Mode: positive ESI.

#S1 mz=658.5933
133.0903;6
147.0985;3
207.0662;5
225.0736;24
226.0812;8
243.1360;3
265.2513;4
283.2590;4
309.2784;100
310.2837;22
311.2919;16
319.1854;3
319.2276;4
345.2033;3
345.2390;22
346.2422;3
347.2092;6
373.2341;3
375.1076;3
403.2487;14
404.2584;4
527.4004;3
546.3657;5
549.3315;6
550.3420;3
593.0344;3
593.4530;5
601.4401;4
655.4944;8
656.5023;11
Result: Ranked ion formulas (unconfirmed): C39H80NO6+ (29% of fragment height). tR 11.2 min.

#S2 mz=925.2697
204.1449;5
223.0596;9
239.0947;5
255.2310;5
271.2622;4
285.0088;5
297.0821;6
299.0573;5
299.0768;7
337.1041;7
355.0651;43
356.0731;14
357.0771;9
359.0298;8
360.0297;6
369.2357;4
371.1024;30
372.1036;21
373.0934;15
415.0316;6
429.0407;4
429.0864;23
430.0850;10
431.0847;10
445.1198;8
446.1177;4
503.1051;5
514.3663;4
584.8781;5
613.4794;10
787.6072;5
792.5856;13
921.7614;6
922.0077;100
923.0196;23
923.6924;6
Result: Likely siloxane background ion. This scan alone may not settle the call. tR 12.1 min.

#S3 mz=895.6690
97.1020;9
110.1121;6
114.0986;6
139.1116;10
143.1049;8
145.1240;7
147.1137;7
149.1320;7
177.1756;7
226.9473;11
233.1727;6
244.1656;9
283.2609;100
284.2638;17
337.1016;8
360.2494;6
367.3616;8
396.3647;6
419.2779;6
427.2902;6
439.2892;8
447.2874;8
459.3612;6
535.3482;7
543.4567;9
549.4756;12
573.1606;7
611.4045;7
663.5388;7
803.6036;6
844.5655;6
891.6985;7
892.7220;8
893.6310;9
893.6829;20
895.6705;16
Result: Fragments with one fitting formula: 149.1320 C11H17+, 139.1116 C9H15O+. tR 13.0 min.

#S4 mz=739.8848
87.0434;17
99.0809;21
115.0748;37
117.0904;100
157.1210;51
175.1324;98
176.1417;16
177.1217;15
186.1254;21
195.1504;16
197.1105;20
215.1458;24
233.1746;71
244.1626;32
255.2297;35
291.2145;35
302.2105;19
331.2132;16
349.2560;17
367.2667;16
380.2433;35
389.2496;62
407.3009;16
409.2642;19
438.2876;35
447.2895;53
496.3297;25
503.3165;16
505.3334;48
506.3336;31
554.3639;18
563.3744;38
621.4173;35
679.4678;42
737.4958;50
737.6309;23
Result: Fragments with one fitting formula: 99.0809 C6H11O+, 87.0434 C4H7O2+. tR 12.0 min.

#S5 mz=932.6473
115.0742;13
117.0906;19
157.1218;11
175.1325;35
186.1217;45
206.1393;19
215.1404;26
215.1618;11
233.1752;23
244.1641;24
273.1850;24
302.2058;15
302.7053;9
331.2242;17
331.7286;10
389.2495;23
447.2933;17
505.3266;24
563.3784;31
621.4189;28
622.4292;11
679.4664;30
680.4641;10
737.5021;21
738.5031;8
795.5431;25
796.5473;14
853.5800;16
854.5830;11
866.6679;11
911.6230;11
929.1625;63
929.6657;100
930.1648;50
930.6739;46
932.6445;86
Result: Fragments with one fitting formula: 157.1218 C9H17O2+, 117.0906 C6H13O2+. tR 11.4 min.

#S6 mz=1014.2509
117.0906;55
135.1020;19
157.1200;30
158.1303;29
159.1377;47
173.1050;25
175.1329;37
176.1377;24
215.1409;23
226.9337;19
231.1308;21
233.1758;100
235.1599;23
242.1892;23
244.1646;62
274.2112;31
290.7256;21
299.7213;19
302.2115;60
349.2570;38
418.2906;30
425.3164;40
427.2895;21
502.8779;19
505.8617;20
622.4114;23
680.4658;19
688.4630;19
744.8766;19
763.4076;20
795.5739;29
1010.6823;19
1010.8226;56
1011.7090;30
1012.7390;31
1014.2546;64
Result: Fragments with one fitting formula: 159.1377 C9H19O2+, 135.1020 C6H15O3+. tR 12.9 min.

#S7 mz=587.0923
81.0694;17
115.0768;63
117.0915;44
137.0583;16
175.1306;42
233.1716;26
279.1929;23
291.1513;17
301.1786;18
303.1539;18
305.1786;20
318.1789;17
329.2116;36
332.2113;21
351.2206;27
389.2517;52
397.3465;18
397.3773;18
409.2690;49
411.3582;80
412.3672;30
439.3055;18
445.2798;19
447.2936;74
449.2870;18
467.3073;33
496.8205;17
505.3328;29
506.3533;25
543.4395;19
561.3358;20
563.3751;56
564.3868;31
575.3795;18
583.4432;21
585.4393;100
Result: Fragments with one fitting formula: 117.0915 C6H13O2+, 81.0694 C6H9+. tR 10.7 min.

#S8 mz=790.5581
123.1160;7 = C9H15+
137.1302;8
155.1091;10
173.1304;11
184.0746;100 = C12H10NO+
202.0965;10
278.9021;7
304.8981;6
309.1702;10 = C17H25O5+
337.2670;8
351.2814;8
352.8891;7
365.1322;6
448.7582;7
482.7695;6
496.3219;6
502.7866;6
510.8184;7
532.7423;8
544.6820;8
556.7779;7
586.4916;7 = C34H69NO4P+
603.5338;23 = C39H71O4+
605.5496;13 = C39H73O4+
606.5401;13
607.5346;6
646.7286;10
676.6278;7
719.5098;7
728.6641;6
736.4222;9
772.5635;9
777.1577;6
786.5898;8
788.6025;11
788.6385;12
Result: C42H81NO10P+; most likely C42H80NO10P as [M+H]+. No structure assigned. Likely class: Glycerophospholipids. tR 13.3 min.

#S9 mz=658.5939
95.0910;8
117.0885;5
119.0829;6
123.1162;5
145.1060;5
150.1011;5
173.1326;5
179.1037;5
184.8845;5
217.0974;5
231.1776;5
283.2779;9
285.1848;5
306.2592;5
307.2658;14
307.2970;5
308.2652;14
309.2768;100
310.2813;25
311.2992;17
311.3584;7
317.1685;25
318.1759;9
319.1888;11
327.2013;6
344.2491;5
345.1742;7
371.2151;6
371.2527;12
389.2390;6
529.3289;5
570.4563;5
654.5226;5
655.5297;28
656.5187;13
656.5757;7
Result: Fragments with one fitting formula: 173.1326 C13H17+, 123.1162 C9H15+. tR 12.8 min.

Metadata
Source: Homo sapiens
Acquired on: maXis
Study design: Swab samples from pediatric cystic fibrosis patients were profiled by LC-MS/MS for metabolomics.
Clinical group: pediatric cystic fibrosis
Method: maXis LC-MS/MS
Study: Pediatric CF samples
